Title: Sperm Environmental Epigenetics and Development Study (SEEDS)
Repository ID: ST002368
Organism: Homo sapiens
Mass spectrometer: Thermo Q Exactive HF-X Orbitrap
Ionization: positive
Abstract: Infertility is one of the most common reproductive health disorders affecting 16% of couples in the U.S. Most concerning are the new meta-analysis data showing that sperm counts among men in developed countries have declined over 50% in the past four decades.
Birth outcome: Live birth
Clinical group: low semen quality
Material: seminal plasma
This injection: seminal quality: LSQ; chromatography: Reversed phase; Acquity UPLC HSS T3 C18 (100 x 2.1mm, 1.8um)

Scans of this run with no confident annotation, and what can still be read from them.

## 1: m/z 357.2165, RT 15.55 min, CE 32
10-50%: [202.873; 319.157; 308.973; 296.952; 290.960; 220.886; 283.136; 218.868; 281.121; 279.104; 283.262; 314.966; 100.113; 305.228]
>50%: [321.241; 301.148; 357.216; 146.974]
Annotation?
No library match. Formula: undetermined. Precursor loses HCl to 321.241. By mass alone: 100.113 C6H14N+. The spectrum may be mixed.

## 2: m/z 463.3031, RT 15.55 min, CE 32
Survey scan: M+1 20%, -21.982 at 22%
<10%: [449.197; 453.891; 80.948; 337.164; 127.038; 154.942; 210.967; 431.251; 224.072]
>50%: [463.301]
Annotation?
Ion formula probably C25H44NaO6+. A better scan would help confirm this.

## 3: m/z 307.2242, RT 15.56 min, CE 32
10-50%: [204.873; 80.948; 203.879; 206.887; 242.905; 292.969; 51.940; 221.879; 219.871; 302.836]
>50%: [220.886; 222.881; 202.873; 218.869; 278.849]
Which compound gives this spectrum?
The ion is C17H32NaO3+. Another ion of the same compound would help confirm this. The spectrum may be mixed.

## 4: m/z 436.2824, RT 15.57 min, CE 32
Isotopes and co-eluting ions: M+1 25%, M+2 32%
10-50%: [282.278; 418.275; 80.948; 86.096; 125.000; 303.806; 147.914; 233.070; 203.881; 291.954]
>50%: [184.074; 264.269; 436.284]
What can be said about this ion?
Tentatively the lipid PE O-16:0 (C21H44NO7P, [M+H-H2O]+). Another ion of the same compound would help confirm this. (p = 0.56).
Assigned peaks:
  86.096 = C5H12N+
  125.000 = C2H6O4P+
  184.074 = C5H15NO4P+
  264.269 = C18H34N+
  436.284 = C21H43NO6P+ precursor

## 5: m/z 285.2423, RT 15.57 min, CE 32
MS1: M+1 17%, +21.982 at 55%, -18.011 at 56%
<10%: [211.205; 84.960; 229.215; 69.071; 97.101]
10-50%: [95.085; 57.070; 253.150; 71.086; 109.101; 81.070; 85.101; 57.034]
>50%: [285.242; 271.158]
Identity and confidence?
The ion is C17H33O3+. Class: Glycerolipids. (p = 1.00).
Assigned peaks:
  57.034 = C3H5O+
  57.070 = C4H9+
  71.086 = C5H11+
  81.070 = C6H9+
  85.101 = C6H13+
  95.085 = C7H11+
  97.101 = C7H13+
  109.101 = C8H13+
  211.205 = C14H27O+
  285.242 = C17H33O3+ precursor

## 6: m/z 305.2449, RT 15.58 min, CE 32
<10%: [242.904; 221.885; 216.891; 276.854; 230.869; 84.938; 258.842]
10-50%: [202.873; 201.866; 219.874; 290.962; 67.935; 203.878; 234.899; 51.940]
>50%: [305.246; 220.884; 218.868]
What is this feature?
The ion is C18H34NaO2+. Another ion of the same compound would help confirm this. Much of the strong signal is not assigned to this ion. The spectrum may be mixed.

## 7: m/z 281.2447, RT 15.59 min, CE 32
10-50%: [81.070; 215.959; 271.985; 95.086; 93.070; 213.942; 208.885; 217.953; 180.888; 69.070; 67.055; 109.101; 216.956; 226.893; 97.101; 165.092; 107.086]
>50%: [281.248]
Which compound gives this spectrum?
Ion formula probably C18H33O2+. The spectrum may be mixed.

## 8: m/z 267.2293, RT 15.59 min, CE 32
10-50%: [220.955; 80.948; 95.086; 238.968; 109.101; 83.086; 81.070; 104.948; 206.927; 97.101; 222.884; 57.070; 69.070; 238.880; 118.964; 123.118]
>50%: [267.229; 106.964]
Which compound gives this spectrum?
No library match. Formula: undetermined. By mass alone: 57.070 C4H9+. The spectrum may be mixed.

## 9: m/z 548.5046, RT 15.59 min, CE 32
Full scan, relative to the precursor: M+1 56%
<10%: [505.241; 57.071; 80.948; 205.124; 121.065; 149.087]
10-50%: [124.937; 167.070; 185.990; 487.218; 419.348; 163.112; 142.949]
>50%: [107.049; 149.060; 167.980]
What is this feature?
[M+NH4]+ of C35H62O3; a weak lead is Irganox 1076, CCCCCCCCCCCCCCCCCCOC(=O)CCc1cc(C(C)(C)C)c(O)c(C(C)(C)C)c1 or something close to it. A better scan would help confirm this. (p = 0.60).
Chance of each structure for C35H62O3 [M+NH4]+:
  Irganox 1076, CCCCCCCCCCCCCCCCCCOC(=O)CCc1cc(C(C)(C)C)c(O)c(C(C)(C)C)c1 (0.60)
  octadecyl 3-(2,3-ditert-butyl-4-hydroxyphenyl)propanoate, CCCCCCCCCCCCCCCCCCOC(=O)CCc1ccc(O)c(C(C)(C)C)c1C(C)(C)C (0.06)
  CCCCCCCCCCCCCCC(CCC)OC(=O)CCc1cc(C(C)(C)C)c(O)c(C(C)(C)C)c1 (0.03)
  octadecyl 3-(2,6-ditert-butyl-4-hydroxyphenyl)propanoate, CCCCCCCCCCCCCCCCCCOC(=O)CCc1c(C(C)(C)C)cc(O)cc1C(C)(C)C (0.03)
  CC(C)CCCCCCCCCCCCCCCOC(=O)CCc1cc(C(C)(C)C)c(O)c(C(C)(C)C)c1 (0.03)
  none of these (0.25)
Assigned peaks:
  57.071 = C4H9+
  107.049 = C7H7O+
  121.065 = C8H9O+
  149.060 = C9H9O2+
  163.112 = C11H15O+
  167.070 = C9H11O3+

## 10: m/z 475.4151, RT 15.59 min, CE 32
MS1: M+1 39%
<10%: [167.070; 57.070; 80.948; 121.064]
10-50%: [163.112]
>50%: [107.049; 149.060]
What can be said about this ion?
Likely octadecyl 3-(3-tert-butyl-4-hydroxyphenyl)propanoate, CCCCCCCCCCCCCCCCCCOC(=O)CCc1ccc(O)c(C(C)(C)C)c1 or a close isomer (C31H54O3, [M+H]+). Class: Fatty Acyls. (p = 0.71).
Chance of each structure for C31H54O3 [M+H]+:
  octadecyl 3-(3-tert-butyl-4-hydroxyphenyl)propanoate, CCCCCCCCCCCCCCCCCCOC(=O)CCc1ccc(O)c(C(C)(C)C)c1 (0.71)
  tetradecyl 3-(3,5-ditert-butyl-4-hydroxyphenyl)propanoate, CCCCCCCCCCCCCCOC(=O)CCc1cc(C(C)(C)C)c(O)c(C(C)(C)C)c1 (0.04)
  none of these (0.25)
Assigned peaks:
  57.070 = C4H9+
  107.049 = C7H7O+
  149.060 = C9H9O2+
  163.112 = C11H15O+
  167.070 = C9H11O3+

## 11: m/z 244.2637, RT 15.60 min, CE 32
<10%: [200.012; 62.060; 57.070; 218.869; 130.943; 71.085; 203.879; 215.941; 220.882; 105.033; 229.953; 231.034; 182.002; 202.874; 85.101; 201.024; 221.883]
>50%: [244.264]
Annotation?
C15H34NO+; most likely C15H33NO as [M+H]+. No structure assigned. The spectrum may be mixed.

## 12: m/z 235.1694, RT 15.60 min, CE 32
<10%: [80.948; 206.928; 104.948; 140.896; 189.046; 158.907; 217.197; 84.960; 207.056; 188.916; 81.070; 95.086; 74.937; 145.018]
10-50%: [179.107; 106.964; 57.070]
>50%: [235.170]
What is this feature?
The ion is C15H23O2+. The spectrum may be mixed.

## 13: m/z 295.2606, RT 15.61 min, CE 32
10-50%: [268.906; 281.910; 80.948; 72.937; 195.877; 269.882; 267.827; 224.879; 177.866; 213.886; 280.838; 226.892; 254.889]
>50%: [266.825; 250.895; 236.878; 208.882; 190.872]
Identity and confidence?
Likely inorganic or metal-containing ion. (p = 0.80) The spectrum may be mixed.

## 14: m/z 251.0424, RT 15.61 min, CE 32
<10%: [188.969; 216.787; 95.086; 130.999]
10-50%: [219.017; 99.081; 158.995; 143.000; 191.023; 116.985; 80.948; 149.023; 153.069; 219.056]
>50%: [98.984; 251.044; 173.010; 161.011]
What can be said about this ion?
Likely metal adduct ion. (p = 0.53) The spectrum may be mixed.

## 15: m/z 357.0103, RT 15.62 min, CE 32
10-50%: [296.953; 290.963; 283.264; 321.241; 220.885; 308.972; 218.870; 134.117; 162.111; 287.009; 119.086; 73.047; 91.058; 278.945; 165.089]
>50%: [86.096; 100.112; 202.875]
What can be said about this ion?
Likely inorganic or metal-containing ion. (p = 0.80) The spectrum may be mixed.
